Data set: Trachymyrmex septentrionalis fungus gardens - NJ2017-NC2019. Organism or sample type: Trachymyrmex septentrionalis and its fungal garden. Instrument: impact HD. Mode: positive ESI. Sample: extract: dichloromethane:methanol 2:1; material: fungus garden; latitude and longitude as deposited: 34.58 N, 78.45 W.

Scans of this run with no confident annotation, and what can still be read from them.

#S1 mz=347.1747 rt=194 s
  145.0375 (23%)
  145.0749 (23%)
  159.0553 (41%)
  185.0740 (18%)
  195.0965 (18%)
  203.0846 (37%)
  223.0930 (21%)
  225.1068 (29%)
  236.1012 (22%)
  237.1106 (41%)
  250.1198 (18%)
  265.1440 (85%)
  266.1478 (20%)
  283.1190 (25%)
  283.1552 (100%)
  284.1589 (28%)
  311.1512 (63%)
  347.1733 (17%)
Unknown.

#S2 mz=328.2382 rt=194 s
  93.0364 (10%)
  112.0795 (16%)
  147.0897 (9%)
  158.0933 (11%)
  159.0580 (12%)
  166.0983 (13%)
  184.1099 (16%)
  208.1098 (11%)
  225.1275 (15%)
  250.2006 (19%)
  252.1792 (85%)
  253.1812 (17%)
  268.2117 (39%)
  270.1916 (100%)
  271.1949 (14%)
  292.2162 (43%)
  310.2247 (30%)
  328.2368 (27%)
Precursor loses 2 H2O to 292.2162.

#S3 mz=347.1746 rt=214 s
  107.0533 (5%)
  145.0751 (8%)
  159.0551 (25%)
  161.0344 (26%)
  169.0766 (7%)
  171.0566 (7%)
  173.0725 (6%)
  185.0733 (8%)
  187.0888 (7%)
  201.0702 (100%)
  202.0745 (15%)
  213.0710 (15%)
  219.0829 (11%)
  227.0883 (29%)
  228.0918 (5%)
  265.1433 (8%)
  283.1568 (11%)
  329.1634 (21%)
Precursor loses H2O to 329.1634, CH2O2 + H2O to 283.1568.

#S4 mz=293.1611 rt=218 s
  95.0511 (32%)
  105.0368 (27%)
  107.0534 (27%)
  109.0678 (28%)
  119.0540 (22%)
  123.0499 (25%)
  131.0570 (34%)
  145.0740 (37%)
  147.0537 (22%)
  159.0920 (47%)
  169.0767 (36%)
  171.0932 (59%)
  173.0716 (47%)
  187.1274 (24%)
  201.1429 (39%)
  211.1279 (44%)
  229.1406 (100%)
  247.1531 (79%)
By mass alone: 159.0920 C10H11N2+. Possible markers: 159.0920 (tryptophan immonium).

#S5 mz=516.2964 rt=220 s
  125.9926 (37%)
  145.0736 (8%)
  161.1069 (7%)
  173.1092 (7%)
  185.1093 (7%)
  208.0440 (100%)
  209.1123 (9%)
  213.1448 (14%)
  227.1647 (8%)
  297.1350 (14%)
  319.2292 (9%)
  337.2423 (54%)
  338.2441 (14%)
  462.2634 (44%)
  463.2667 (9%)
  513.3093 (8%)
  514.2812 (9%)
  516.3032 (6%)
Precursor loses 3 H2O to 462.2634. By mass alone: 161.1069 C10H13N2+.

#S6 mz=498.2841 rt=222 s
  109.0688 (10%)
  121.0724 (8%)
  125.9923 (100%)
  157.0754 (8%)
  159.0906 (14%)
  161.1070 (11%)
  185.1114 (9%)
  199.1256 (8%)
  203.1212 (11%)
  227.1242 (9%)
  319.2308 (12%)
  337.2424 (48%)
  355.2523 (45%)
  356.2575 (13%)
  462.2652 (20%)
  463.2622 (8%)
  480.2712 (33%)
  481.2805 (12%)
Ion formula probably C22H45NO9P+. This spectrum alone may not be enough to confirm it. Much of the strong signal is not assigned to this ion.

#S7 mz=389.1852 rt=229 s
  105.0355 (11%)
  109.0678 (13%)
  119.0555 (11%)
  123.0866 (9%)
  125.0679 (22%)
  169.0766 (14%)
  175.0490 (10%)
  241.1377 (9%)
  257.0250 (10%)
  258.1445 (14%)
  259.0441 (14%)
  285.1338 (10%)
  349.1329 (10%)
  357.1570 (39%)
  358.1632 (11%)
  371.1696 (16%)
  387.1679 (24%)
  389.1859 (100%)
Ion formula probably C24H25N2O3+. This scan alone may not settle the call.

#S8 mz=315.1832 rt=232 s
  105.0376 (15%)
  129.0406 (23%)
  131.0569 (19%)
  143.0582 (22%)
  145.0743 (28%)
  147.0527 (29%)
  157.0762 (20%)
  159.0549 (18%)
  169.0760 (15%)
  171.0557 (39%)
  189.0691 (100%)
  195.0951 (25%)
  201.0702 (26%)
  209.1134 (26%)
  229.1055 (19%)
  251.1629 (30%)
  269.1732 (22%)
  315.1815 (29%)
By mass alone: 157.0762 C10H9N2+.
